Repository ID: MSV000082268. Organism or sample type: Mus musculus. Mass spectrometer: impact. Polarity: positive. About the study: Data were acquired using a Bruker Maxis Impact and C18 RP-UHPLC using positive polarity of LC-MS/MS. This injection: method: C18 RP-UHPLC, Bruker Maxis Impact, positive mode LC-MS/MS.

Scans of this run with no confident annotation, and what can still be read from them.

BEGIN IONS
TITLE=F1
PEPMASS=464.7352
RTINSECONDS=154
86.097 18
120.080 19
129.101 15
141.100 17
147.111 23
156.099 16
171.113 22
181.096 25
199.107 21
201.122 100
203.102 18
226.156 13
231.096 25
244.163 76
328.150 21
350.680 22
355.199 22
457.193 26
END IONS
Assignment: Small ions: 86.097 C5H12N+. Possible markers: 86.097 (leucine or isoleucine immonium). No confident formula. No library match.

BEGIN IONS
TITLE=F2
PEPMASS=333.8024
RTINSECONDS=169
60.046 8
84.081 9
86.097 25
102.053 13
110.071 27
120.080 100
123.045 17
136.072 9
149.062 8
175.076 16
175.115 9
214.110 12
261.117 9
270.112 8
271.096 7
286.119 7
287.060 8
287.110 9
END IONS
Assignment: Small ions: 102.053 C4H8NO2+, 86.097 C5H12N+, 84.081 C5H10N+. Possible markers: 86.097 (leucine or isoleucine immonium). No confident formula. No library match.

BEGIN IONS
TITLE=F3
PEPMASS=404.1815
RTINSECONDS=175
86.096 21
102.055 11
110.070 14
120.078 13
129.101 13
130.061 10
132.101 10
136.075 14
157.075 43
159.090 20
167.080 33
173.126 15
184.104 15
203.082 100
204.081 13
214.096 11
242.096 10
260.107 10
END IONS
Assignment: Small ions: 102.055 C4H8NO2+, 86.096 C5H12N+. Possible markers: 86.096 (leucine or isoleucine immonium). No confident formula. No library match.

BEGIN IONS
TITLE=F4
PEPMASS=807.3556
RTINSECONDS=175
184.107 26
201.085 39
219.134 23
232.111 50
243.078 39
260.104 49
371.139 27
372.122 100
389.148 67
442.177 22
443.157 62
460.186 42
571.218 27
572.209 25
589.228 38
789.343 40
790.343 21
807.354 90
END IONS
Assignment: Mass differences fit H2O to 789.343. No confident formula. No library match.

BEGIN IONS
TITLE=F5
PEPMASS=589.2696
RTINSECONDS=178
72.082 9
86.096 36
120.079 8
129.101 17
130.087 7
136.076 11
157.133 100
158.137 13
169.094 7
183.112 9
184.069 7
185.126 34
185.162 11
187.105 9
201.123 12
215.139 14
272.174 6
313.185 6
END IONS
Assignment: Small ions: 130.087 C6H12NO2+, 86.096 C5H12N+, 72.082 C4H10N+. Possible markers: 86.096 (leucine or isoleucine immonium). No confident formula. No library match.

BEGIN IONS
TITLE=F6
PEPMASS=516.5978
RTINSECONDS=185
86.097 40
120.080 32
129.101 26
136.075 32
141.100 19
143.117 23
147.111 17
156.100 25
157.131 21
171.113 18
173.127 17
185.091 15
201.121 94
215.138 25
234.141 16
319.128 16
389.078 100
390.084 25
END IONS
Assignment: Small ions: 147.111 C6H15N2O2+, 86.097 C5H12N+. Possible markers: 86.097 (leucine or isoleucine immonium). No confident formula. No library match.

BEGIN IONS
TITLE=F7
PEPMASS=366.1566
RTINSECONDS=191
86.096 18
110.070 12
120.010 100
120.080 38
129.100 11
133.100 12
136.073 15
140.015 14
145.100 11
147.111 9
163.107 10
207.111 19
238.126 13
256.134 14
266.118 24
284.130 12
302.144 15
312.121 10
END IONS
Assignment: Mass differences fit CH2O2 + H2O to 302.144. Small ions: 120.080 C8H10N+, 86.096 C5H12N+. Possible markers: 120.080 (phenylalanine immonium), 86.096 (leucine or isoleucine immonium). No confident formula. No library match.

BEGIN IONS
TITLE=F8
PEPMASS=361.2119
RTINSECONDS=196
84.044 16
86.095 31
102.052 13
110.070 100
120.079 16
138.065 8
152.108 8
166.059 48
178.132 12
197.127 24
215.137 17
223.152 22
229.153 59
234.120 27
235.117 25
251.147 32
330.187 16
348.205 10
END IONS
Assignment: Small ions: 152.108 C9H14NO+, 86.095 C5H12N+. Possible markers: 86.095 (leucine or isoleucine immonium). No confident formula. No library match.
